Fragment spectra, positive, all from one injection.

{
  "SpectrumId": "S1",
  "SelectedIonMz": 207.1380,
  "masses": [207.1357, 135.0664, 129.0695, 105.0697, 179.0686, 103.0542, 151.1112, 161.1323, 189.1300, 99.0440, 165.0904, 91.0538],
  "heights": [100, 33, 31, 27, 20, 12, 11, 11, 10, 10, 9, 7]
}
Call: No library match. No confident formula. Neutral losses: C3H6 to 165.0904, CH2O2 to 161.1323. By mass alone: 161.1323 C12H17+, 105.0697 C8H9+, 103.0542 C8H7+, 99.0440 C5H7O2+, 91.0538 C7H7+. Possible markers: 91.0538 (benzyl or tropylium).

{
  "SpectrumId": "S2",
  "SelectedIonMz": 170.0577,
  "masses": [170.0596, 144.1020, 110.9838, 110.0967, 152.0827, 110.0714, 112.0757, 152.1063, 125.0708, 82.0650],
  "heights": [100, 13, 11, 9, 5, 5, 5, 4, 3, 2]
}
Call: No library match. No confident formula. Neutral losses: C3H9N to 110.9838. By mass alone: 110.0714 C5H8N3+, 82.0650 C5H8N+. Possible markers: 110.0714 (histidine immonium).

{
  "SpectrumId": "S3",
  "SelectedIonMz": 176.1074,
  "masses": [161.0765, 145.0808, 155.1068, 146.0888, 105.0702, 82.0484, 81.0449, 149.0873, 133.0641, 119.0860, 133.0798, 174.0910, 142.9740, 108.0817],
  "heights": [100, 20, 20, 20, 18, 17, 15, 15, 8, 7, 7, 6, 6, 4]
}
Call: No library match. No confident formula. By mass alone: 119.0860 C9H11+, 105.0702 C8H9+.

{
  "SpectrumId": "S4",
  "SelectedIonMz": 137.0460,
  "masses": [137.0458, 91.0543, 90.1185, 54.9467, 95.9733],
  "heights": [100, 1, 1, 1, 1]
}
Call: Tentative composition C5H5N4O+.

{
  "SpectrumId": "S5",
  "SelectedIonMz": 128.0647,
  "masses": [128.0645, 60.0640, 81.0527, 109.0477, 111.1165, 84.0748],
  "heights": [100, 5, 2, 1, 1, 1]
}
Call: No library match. No confident formula. Neutral losses: CO2 to 84.0748.

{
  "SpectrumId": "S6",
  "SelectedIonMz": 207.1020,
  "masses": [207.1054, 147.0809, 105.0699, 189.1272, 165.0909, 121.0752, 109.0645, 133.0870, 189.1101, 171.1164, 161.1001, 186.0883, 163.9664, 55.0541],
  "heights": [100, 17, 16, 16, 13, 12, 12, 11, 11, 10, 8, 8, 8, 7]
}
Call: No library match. No confident formula. Neutral losses: C2H2O to 165.0909, C2H4O2 to 147.0809. By mass alone: 105.0699 C8H9+, 55.0541 C4H7+.

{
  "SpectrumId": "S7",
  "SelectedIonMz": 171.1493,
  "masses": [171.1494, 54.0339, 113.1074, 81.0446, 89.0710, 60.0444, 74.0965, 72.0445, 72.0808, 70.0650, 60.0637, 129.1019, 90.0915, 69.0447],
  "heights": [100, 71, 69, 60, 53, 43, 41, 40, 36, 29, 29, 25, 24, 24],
  "assignment": ["C9H19N2O+ precursor", "C3H4N+", "C6H13N2+ loss of C3H6O", "C4H5N2+ loss of C5H14O", "C3H9N2O+ loss of C6H10", "C2H6NO+", "C4H12N+ loss of C5H7NO", "C3H6NO+ loss of C6H13N", "C4H10N+ loss of C5H9NO", "C4H8N+", "", "C6H13N2O+ loss of C3H6", "C4H12NO+ loss of C5H7N", "C3H5N2+"]
}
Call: C9H19N2O+; most likely C9H18N2O as [M+H]+. No structure assigned.

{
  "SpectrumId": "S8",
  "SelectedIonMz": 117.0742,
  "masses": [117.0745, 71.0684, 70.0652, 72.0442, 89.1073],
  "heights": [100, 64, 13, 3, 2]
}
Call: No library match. No confident formula. Neutral losses: CH2O2 to 71.0684.

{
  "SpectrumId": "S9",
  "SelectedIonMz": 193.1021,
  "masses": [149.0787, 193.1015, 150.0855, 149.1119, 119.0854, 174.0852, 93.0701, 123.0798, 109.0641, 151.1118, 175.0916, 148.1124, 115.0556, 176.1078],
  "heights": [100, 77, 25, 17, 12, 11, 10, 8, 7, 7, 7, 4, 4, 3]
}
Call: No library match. No confident formula. Neutral losses: CO2 to 149.1119.

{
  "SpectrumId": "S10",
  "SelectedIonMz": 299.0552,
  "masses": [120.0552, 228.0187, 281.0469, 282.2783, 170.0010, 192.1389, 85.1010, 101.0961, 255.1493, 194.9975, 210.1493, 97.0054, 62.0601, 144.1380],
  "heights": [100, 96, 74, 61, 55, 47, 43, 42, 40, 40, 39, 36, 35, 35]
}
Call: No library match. No confident formula. By mass alone: 120.0552 C6H6N3+, 85.1010 C6H13+, 62.0601 C2H8NO+.

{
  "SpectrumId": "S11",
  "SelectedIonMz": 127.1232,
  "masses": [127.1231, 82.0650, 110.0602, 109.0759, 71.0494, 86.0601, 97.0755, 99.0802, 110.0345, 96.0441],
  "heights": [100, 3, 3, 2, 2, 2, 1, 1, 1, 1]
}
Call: C7H15N2+; most likely C7H14N2 as [M+H]+. No structure assigned.

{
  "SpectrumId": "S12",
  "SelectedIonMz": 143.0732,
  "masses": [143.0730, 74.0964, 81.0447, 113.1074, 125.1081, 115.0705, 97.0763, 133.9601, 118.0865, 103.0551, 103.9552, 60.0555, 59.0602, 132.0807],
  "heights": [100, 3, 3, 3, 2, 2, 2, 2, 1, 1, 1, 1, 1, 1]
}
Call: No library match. No confident formula.

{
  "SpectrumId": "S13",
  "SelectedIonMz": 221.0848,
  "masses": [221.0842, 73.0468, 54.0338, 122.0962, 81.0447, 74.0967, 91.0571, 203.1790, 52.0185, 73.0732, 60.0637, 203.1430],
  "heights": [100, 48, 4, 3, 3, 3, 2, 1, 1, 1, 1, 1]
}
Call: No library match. No confident formula. By mass alone: 81.0447 C4H5N2+, 54.0338 C3H4N+.

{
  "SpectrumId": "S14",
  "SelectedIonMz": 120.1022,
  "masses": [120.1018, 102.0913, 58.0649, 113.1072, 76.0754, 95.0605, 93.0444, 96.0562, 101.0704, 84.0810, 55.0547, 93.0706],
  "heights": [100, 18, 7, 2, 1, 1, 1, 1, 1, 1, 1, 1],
  "assignment": ["C5H14NO2+ precursor", "C5H12NO+ loss of H2O", "C3H8N+ loss of C2H6O2", "", "C3H10NO+ loss of C2H4O", "", "", "", "", "C5H10N+ loss of 2 H2O", "", ""]
}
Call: [M+H]+ of C5H13NO2; best candidate, uncertain: Methyldiethanolamine, CN(CCO)CCO. Class: Organonitrogen compounds.
Possible structures for C5H13NO2 [M+H]+ (probability): Methyldiethanolamine, CN(CCO)CCO (0.69); something else (0.31)

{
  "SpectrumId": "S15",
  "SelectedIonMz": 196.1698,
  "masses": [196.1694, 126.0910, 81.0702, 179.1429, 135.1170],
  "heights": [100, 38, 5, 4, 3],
  "assignment": ["C12H22NO+ precursor", "C7H12NO+ loss of C5H10", "C6H9+", "C12H19O+ loss of NH3", "C10H15+ loss of C2H7NO"]
}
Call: C12H22NO+; most likely C12H21NO as [M+H]+. No structure assigned.

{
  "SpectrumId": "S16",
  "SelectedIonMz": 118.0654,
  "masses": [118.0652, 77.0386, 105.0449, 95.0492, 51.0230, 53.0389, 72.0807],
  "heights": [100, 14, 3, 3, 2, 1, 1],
  "assignment": ["C8H8N+ precursor", "C6H5+ loss of C2H3N", "", "", "C4H3+ loss of C4H5N", "C4H5+ loss of C4H3N", ""]
}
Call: Tentative composition C8H8N+.

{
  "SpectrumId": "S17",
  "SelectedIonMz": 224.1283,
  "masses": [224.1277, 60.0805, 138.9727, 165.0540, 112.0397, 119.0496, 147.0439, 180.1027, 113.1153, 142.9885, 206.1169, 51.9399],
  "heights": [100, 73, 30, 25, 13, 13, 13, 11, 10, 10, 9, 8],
  "assignment": ["C12H18NO3+ precursor", "C3H10N+", "", "C9H9O3+ loss of C3H9N", "C5H6NO2+", "C8H7O+", "C9H7O2+ loss of C3H11NO", "C10H14NO2+ loss of C2H4O", "", "", "C12H16NO2+ loss of H2O", ""]
}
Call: Tentative composition C12H18NO3+.

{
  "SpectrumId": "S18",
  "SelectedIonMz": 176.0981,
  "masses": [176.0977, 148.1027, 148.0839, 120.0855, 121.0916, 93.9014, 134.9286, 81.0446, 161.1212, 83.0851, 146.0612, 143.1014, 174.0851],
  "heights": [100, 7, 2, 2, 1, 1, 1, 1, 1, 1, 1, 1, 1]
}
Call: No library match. No confident formula. Neutral losses: CO to 148.1027.

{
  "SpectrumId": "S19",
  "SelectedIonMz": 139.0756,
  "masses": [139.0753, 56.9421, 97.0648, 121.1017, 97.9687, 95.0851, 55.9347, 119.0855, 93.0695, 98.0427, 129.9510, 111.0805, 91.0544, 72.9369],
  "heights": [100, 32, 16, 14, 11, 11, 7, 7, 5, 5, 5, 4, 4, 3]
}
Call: C8H11O2+; most likely C8H10O2 as [M+H]+. No structure assigned.

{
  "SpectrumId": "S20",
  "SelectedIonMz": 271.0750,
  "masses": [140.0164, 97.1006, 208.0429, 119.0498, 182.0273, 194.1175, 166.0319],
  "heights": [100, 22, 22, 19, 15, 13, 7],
  "assignment": ["C6H6NOS+", "C7H13+", "C10H10NO2S+ loss of CH5NO2", "C8H7O+", "C8H8NO2S+ loss of C3H7NO2", "", "C8H8NOS+"]
}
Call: [M+H]+ of C11H14N2O4S; best candidate, uncertain: 3-(Cystein-S-yl)paracetamol, CC(=O)Nc1ccc(O)c(SCC(N)C(=O)O)c1.
Possible structures for C11H14N2O4S [M+H]+ (probability): 3-(Cystein-S-yl)paracetamol, CC(=O)Nc1ccc(O)c(SCC(N)C(=O)O)c1 (0.65); something else (0.35)

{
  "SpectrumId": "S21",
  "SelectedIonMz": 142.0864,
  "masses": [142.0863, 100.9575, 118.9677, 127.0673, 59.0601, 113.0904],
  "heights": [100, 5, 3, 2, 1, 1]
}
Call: Tentative composition C7H12NO2+.

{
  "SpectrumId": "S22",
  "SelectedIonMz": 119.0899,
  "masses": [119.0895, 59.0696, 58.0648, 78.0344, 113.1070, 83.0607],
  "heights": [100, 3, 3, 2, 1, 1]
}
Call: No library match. No confident formula. Neutral losses: C2H4O2 to 59.0696.

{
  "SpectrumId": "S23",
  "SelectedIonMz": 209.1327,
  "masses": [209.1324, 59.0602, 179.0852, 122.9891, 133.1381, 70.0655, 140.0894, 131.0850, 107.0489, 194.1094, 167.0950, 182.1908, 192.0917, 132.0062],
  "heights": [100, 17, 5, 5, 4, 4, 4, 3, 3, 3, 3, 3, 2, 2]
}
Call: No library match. No confident formula. Neutral losses: C6H6 to 131.0850. By mass alone: 131.0850 C10H11+, 59.0602 C2H7N2+.

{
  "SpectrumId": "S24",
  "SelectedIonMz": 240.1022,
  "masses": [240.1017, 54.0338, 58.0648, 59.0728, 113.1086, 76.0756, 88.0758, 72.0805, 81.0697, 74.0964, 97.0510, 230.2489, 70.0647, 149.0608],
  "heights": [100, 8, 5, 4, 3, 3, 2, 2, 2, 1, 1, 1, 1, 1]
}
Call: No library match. Ranked ion formulas (unconfirmed): C15H14NO2+, score 0.77. Top candidate: [M+H]+ of C15H13NO2. Assuming C15H14NO2+: fragment formulas: 81.0697 C6H9+, 70.0647 C4H8N+, 58.0648 C3H8N+, 54.0338 C3H4N+.

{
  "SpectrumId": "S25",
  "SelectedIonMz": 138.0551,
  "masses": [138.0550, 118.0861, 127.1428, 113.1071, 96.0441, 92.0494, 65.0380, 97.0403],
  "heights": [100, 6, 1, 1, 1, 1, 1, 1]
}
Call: Ion formula C7H8NO2+; adduct and structure open.

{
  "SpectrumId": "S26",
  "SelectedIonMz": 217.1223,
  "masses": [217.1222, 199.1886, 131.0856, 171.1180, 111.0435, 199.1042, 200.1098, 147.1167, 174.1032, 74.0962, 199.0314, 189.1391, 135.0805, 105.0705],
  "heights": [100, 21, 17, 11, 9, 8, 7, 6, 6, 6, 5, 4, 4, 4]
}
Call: Tentative composition C14H17O2+.

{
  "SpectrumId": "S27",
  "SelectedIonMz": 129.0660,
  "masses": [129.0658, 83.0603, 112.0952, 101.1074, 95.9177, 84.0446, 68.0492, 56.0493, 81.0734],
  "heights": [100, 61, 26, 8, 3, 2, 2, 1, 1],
  "assignment": ["C5H9N2O2+ precursor", "C4H7N2+ loss of CH2O2", "", "", "", "", "", "", ""]
}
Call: Tentative composition C5H9N2O2+. The call may need more than this one scan.
Possible structures for C5H8N2O2 [M+H]+ (probability): 3-methyl-4,5-dihydro-1H-pyrazole-5-carboxylic acid, CC1=NNC(C(=O)O)C1 (0.07); 2-Amino-4-cyanobutanoic acid, N#CCCC(N)C(=O)O (0.04); 2-methyl-4,5-dihydro-1H-imidazole-5-carboxylic acid, CC1=NCC(C(=O)O)N1 (0.04); 1,4,5,6-tetrahydropyridazine-6-carboxylic acid, O=C(O)C1CCC=NN1 (0.03); something else (0.82)

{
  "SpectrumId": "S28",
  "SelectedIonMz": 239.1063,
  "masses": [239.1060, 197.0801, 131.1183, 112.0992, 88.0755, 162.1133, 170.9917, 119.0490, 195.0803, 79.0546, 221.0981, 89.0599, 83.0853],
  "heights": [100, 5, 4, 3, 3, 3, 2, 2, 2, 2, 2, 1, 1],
  "assignment": ["C8H19N2O4S+ precursor", "", "C6H15N2O+", "", "C4H10NO+", "C7H16NO3+ loss of CH3NOS", "", "C8H7O+", "C6H15N2O3S+ loss of C2H4O", "C6H7+", "", "C4H9O2+", "C6H11+"]
}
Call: Ion formula C8H19N2O4S+; adduct and structure open.

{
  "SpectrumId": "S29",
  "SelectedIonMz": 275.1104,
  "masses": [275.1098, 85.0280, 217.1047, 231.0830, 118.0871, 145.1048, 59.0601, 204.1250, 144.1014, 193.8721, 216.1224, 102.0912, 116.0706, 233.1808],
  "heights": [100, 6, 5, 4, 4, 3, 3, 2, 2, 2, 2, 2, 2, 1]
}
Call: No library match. No confident formula. By mass alone: 116.0706 C5H10NO2+, 102.0912 C5H12NO+, 85.0280 C4H5O2+, 59.0601 C2H7N2+.
